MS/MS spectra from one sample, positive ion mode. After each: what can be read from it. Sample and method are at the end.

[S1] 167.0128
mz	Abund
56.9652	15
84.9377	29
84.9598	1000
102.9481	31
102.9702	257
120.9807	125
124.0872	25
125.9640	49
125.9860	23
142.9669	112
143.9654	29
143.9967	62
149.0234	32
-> Reads as inorganic or metal-containing ion. Eluted at 370 s.

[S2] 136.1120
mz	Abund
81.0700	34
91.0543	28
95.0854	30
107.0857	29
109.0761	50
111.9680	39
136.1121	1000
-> Composition C9H14N+; not identified further. This scan alone may not settle the call. Eluted at 360 s.
Annotated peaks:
81.0700 C6H9+ (loss of C3H5N)
91.0543 C7H7+ (loss of C2H7N)
95.0854 C7H11+ (loss of C2H3N)
107.0857 C8H11+ (loss of CH3N)
136.1121 C9H14N+ (precursor)

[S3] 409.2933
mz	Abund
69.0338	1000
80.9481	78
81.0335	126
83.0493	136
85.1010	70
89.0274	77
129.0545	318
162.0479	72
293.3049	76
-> Tentative composition C24H41O5+. This scan alone may not settle the call. Eluted at 356 s.
Annotated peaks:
69.0338 C4H5O+
81.0335 C5H5O+
83.0493 C5H7O+
85.1010 C6H13+
129.0545 C6H9O3+
Candidates, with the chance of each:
CCCCCC=CCC=CCCCCCCCC(=O)OC1COC2C(O)COC12 as [M+H]+, p=31%
CCCCCCC(O)CC=CCCCCCCCC(=O)OC1COC2C(O)COC12 as [M+H-H2O]+, p=3%
none of these, p=66%

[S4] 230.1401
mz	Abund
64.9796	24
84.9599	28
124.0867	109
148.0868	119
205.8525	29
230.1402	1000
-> Tentative composition C12H16N5+. Eluted at 369 s.
Annotated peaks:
124.0867 C6H10N3+
148.0868 C8H10N3+ (loss of C4H6N2)
230.1402 C12H16N5+ (precursor)

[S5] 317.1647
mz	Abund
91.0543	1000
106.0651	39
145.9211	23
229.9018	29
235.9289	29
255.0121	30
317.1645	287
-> Ion C21H21N2O+, likely [M+H]+ of C21H20N2O; structure open. Eluted at 367 s.
Annotated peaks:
91.0543 C7H7+
317.1645 C21H21N2O+ (precursor)
Candidates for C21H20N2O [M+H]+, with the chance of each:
N,N-dibenzyl-N'-phenylurea, O=C(Nc1ccccc1)N(Cc1ccccc1)Cc1ccccc1, p=15%
none of these, p=85%

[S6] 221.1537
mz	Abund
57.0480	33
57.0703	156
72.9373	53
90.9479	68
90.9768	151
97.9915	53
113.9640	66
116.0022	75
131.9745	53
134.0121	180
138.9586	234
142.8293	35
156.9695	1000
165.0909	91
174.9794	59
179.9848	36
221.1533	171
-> Tentative composition C14H21O2+. This scan alone may not settle the call. Much of the strong signal is not assigned to this ion. Eluted at 368 s.

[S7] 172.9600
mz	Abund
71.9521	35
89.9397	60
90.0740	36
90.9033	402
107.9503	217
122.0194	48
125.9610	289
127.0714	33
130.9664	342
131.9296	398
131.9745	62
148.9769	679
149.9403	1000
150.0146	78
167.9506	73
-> Reads as inorganic or metal-containing ion. Eluted at 356 s.

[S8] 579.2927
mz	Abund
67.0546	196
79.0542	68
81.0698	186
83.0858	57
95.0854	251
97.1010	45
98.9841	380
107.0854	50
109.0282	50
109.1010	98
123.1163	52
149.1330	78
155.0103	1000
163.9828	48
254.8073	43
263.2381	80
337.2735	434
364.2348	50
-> Tentative composition C27H48O11P+. Likely class: Glycerophospholipids. Eluted at 351 s.
Annotated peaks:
67.0546 C5H7+
79.0542 C6H7+
81.0698 C6H9+
83.0858 C6H11+
95.0854 C7H11+
97.1010 C7H13+
98.9841 H4O4P+
107.0854 C8H11+
109.0282 C6H5O2+
109.1010 C8H13+
123.1163 C9H15+
149.1330 C11H17+
155.0103 C3H8O5P+
337.2735 C21H37O3+

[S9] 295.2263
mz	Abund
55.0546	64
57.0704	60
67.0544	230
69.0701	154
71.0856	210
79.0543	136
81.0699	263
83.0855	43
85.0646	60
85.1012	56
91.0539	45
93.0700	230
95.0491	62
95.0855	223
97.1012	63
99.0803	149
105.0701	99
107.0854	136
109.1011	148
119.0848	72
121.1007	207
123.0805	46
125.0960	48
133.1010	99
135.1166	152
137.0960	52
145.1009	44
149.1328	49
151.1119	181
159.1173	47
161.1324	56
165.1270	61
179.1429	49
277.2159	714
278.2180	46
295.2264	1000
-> A weak lead: FA 18:3;O, C18H30O3, [M+H]+. Eluted at 357 s.
Annotated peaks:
55.0546 C4H7+
57.0704 C4H9+
67.0544 C5H7+
69.0701 C5H9+
71.0856 C5H11+
79.0543 C6H7+
81.0699 C6H9+
83.0855 C6H11+
85.0646 C5H9O+
85.1012 C6H13+
91.0539 C7H7+
93.0700 C7H9+
95.0491 C6H7O+
95.0855 C7H11+
97.1012 C7H13+
99.0803 C6H11O+
105.0701 C8H9+
107.0854 C8H11+
109.1011 C8H13+
119.0848 C9H11+
121.1007 C9H13+
123.0805 C8H11O+
125.0960 C8H13O+
133.1010 C10H13+
135.1166 C10H15+
137.0960 C9H13O+
145.1009 C11H13+
149.1328 C11H17+
151.1119 C10H15O+
159.1173 C12H15+
161.1324 C12H17+
165.1270 C11H17O+
179.1429 C12H19O+
277.2159 C18H29O2+ (loss of H2O)
295.2264 C18H31O3+ (precursor)

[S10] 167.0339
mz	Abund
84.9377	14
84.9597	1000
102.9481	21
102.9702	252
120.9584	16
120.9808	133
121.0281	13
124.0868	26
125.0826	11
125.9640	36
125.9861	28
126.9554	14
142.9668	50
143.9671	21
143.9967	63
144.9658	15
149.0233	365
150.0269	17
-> Ion C8H7O4+, likely [M+H]+ of C8H6O4; structure open. Much of the strong signal is not assigned to this ion. Eluted at 367 s.

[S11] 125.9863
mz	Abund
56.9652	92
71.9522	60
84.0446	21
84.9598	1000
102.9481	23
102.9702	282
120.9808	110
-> Probably not a sample metabolite as such: calcium adduct ion, CaC3H4NO2+. Eluted at 350 s.

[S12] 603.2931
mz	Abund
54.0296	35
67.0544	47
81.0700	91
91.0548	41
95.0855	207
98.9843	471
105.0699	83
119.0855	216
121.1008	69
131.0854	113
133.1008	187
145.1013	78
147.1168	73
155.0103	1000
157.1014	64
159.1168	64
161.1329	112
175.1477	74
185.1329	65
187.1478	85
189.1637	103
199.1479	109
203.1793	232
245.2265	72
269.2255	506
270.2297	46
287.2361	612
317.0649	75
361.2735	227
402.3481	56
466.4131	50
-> Tentative composition C29H48O11P+. Eluted at 353 s.
Annotated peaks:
67.0544 C5H7+
81.0700 C6H9+
91.0548 C7H7+
95.0855 C7H11+
98.9843 H4O4P+
105.0699 C8H9+
119.0855 C9H11+
121.1008 C9H13+
131.0854 C10H11+
133.1008 C10H13+
145.1013 C11H13+
147.1168 C11H15+
155.0103 C3H8O5P+
157.1014 C12H13+
159.1168 C12H15+
161.1329 C12H17+
175.1477 C13H19+
185.1329 C14H17+
187.1478 C14H19+
189.1637 C14H21+
199.1479 C15H19+
203.1793 C15H23+
245.2265 C18H29+
269.2255 C20H29+
287.2361 C20H31O+
317.0649 C16H13O7+
361.2735 C23H37O3+

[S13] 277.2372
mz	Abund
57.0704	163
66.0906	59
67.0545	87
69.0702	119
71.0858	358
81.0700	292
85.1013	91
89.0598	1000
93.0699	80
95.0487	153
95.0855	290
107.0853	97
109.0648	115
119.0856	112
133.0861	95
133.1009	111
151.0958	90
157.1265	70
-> Tentatively 2-[2-(2-nonoxyethoxy)ethoxy]ethanol, CCCCCCCCCOCCOCCOCCO (C15H32O4, [M+H]+). Likely class: Organooxygen compounds. Eluted at 352 s.
Annotated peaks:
57.0704 C4H9+
67.0545 C5H7+
69.0702 C5H9+
71.0858 C5H11+
81.0700 C6H9+
85.1013 C6H13+
93.0699 C7H9+
95.0487 C6H7O+
95.0855 C7H11+
107.0853 C8H11+
109.0648 C7H9O+
119.0856 C9H11+
133.1009 C10H13+
151.0958 C6H15O4+
Candidates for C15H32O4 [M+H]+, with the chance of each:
2-[2-(2-nonoxyethoxy)ethoxy]ethanol, CCCCCCCCCOCCOCCOCCO, p=64%
none of these, p=36%

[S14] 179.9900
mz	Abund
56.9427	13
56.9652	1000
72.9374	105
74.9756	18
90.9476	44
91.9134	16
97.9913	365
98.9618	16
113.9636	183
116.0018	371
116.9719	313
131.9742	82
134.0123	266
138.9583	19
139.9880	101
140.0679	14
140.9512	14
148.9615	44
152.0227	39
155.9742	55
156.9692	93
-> Reads as inorganic or metal-containing ion. Eluted at 365 s.

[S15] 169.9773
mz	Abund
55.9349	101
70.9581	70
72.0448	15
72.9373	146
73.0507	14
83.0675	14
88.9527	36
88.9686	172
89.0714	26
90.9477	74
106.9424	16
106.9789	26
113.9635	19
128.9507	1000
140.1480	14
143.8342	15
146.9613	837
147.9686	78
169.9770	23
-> Reads as inorganic or metal-containing ion. Eluted at 359 s.

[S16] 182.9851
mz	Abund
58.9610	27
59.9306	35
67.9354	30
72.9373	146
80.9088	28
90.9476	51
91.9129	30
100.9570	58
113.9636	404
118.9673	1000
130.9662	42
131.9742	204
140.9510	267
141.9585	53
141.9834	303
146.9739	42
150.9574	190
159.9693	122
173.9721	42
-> Reads as inorganic or metal-containing ion. Eluted at 355 s.

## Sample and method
Organism or sample type: Homo sapiens
Acquired on: Q Exactive
Sampling clock time: 5:20
Time: Visit2
Material: blood plasma
Clinical group: sleep deprivation
Method: C18 positive mode Q Exactive
Extract: methanol-water (4:1)
Study: ONR Primary - Human-Plasma
MassIVE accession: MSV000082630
